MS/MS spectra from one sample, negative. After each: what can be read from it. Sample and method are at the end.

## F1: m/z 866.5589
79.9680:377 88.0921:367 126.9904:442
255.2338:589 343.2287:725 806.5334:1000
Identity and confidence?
Ion formula C47H81NO11P-; adduct and structure open. tR 6.9 min. Collision energy 25.

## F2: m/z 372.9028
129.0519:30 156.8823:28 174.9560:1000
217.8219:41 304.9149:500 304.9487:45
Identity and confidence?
Reads as inorganic or metal-containing ion. A better scan would help confirm this. tR 7.0 min. Collision energy 25.

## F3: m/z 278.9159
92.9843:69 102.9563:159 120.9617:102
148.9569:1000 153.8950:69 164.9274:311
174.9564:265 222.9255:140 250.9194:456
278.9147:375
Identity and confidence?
Reads as inorganic or metal-containing ion. tR 7.0 min. Collision energy 25.

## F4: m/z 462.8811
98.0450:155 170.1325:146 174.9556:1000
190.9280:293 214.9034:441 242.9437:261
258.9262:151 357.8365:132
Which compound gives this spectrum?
Reads as inorganic or metal-containing ion. tR 7.0 min. Collision energy 25.

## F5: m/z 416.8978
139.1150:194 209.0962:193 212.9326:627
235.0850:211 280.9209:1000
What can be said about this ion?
Reads as inorganic or metal-containing ion. A better scan would help confirm this. tR 7.0 min. Collision energy 25.

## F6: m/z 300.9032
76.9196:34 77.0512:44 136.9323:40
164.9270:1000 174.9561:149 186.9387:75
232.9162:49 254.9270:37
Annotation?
Reads as inorganic or metal-containing ion. tR 7.0 min. Collision energy 25.

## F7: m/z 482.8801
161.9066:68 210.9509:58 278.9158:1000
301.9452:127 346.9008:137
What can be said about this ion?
Reads as inorganic or metal-containing ion. A better scan would help confirm this. tR 7.0 min. Collision energy 25.

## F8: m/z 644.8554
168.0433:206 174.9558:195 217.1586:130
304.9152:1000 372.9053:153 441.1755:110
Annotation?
Reads as inorganic or metal-containing ion. tR 7.0 min. Collision energy 25.

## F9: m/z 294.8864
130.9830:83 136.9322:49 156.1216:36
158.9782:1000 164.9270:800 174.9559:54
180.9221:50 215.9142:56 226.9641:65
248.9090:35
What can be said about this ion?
Reads as inorganic or metal-containing ion. The spectrum may be mixed. tR 7.0 min. Collision energy 25.

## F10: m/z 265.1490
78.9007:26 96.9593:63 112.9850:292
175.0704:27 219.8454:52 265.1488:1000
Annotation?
Best ion formula, uncertain: C12H25O4S-. tR 7.0 min. Collision energy 25.

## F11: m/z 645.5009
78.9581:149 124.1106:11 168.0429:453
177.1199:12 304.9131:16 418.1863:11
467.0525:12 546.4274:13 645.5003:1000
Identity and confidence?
Tentatively the lipid SM 30:1;O2 (C35H71N2O6P, [M-H]-). tR 7.0 min. Collision energy 25.
Fragment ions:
168.0429 = C4H11NO4P-
645.5003 = C35H70N2O6P- precursor

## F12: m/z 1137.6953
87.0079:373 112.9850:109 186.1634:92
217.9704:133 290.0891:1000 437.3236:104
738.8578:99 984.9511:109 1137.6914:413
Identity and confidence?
Ion C56H101N2O21-, likely [M-H]- of C56H102N2O21; structure open. A better scan would help confirm this. tR 7.1 min. Collision energy 25.
Candidates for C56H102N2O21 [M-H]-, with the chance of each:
GM3 d18:1/15:0, CCCCCCCCCCCCCC=CC(O)C(COC1OC(CO)C(OC2OC(CO)C(O)C(OC3(C(=O)O)CC(O)C(NC(C)=O)C(C(O)C(O)CO)O3)C2O)C(O)C1O)NC(=O)CCCCCCCCCCCCCC 0.28
GM3 d20:1/13:0, CCCCCCCCCCCCCCCC=CC(O)C(COC1OC(CO)C(OC2OC(CO)C(O)C(OC3(C(=O)O)CC(O)C(NC(C)=O)C(C(O)C(O)CO)O3)C2O)C(O)C1O)NC(=O)CCCCCCCCCCCC 0.18
other 0.54
Fragment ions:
290.0891 = C11H16NO8-
1137.6914 = C56H101N2O21- precursor

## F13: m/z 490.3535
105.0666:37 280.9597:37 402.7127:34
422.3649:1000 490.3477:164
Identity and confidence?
Best ion formula, uncertain: C27H49NNaO5-. Another ion of the same compound would help confirm this. tR 7.1 min. Collision energy 25.
Fragment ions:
422.3649 = C26H48NO3-
490.3477 = C27H49NNaO5- precursor

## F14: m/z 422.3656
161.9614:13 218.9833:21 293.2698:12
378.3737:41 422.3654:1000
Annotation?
Best ion formula, uncertain: C26H48NO3-. tR 7.1 min. Collision energy 25.

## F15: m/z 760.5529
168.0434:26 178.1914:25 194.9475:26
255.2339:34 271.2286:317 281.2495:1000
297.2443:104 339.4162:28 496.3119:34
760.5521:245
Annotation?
Tentatively the lipid PE 36:1;O (C41H80NO9P, [M-H]-). tR 7.1 min. Collision energy 25.
Fragment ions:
271.2286 = C16H31O3-
281.2495 = C18H33O2-
297.2443 = C18H33O3-
760.5521 = C41H79NO9P- precursor

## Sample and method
Sample origin: Homo sapiens
Instrument: ABI Sciex 6600 TripleTOF
Preparation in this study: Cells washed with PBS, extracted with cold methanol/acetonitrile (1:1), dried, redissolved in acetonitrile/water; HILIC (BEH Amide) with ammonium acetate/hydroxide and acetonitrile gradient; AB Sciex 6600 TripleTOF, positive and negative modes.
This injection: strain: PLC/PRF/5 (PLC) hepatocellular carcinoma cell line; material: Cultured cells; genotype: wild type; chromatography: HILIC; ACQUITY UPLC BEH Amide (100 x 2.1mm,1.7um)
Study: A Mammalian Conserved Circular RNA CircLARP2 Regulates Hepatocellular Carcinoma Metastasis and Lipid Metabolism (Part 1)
